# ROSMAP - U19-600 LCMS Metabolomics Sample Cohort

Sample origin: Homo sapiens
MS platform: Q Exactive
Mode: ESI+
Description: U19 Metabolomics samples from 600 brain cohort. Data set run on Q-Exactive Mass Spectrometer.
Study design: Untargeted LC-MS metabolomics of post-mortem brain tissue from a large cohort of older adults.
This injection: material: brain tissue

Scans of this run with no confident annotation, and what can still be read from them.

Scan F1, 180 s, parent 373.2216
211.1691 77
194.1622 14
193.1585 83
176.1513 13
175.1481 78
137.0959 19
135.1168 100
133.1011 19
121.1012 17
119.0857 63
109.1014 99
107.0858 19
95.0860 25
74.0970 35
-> C19H33O7+; most likely C19H32O7 as [M+H]+. No structure assigned. (p = 0.97).
Ranked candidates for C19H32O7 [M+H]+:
- CC1=CC(=O)CC(C)(C)C1CCC(C)OC1OC(CO)C(O)C(O)C1O (0.12)
- something else (0.88)
Peaks:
- 95.0860 = C7H11+
- 107.0858 = C8H11+
- 109.1014 = C8H13+
- 119.0857 = C9H11+
- 121.1012 = C9H13+
- 133.1011 = C10H13+
- 135.1168 = C10H15+
- 137.0959 = C9H13O+
- 175.1481 = C13H19+
- 193.1585 = C13H21O+
- 211.1691 = C13H23O2+

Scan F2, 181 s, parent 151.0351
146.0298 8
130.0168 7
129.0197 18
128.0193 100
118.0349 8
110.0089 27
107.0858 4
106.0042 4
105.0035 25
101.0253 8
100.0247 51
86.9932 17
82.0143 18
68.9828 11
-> Reads as magnesium adduct ion (MgC5H7N2O2+). (p = 0.79)

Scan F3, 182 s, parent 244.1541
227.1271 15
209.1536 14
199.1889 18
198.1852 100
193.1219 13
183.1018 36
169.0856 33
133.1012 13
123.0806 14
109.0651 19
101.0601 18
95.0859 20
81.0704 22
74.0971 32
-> Ion formula C12H22NO4+; adduct and structure open. (p = 0.92).
Peaks:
- 81.0704 = C6H9+
- 95.0859 = C7H11+
- 101.0601 = C5H9O2+
- 109.0651 = C7H9O+
- 123.0806 = C8H11O+
- 133.1012 = C10H13+
- 169.0856 = C9H13O3+
- 183.1018 = C10H15O3+

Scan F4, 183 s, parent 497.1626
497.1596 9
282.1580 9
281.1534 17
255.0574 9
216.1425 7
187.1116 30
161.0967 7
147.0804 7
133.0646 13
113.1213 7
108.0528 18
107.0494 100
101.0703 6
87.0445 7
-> C21H30NaO12+; most likely C21H30O12 as [M+Na]+. No structure assigned. A better scan would help confirm this. (p = 0.92).
Peaks:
- 87.0445 = C4H7O2+
- 107.0494 = C7H7O+
- 133.0646 = C9H9O+
- 147.0804 = C10H11O+
- 161.0967 = C11H13O+
- 187.1116 = C13H15O+
- 281.1534 = C19H21O2+
- 497.1596 = precursor

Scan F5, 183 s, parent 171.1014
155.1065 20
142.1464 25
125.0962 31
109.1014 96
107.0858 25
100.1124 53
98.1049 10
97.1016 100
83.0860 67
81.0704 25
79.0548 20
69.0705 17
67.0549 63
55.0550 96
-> C9H15O3+; most likely C9H14O3 as [M+H]+. No structure assigned. (p = 0.75).
Peaks:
- 55.0550 = C4H7+
- 67.0549 = C5H7+
- 69.0705 = C5H9+
- 79.0548 = C6H7+
- 81.0704 = C6H9+
- 83.0860 = C6H11+
- 97.1016 = C7H13+
- 107.0858 = C8H11+
- 109.1014 = C8H13+
- 125.0962 = C8H13O+

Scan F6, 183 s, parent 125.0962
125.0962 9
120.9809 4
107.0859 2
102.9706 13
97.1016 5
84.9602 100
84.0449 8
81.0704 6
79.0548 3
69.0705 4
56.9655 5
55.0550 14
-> C8H13O+; most likely C8H12O as [M+H]+. No structure assigned. Much of the strong signal is not assigned to this ion.

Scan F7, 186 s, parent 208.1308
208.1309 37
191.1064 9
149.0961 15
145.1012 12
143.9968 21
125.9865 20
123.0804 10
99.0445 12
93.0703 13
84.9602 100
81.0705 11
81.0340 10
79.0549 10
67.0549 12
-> By mass alone: 99.0445 C5H7O2+, 81.0705 C6H9+. No confident formula. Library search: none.

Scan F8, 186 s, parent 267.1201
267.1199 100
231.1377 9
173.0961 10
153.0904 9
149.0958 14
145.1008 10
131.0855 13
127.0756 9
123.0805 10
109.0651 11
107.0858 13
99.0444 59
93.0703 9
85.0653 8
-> Tentative composition C12H20NaO5+. (p = 0.56).
Peaks:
- 85.0653 = C5H9O+
- 93.0703 = C7H9+
- 99.0444 = C5H7O2+
- 107.0858 = C8H11+
- 109.0651 = C7H9O+
- 123.0805 = C8H11O+
- 127.0756 = C7H11O2+
- 131.0855 = C10H11+
- 145.1008 = C11H13+
- 149.0958 = C10H13O+
- 153.0904 = C9H13O2+
- 173.0961 = C12H13O+
- 267.1199 = precursor
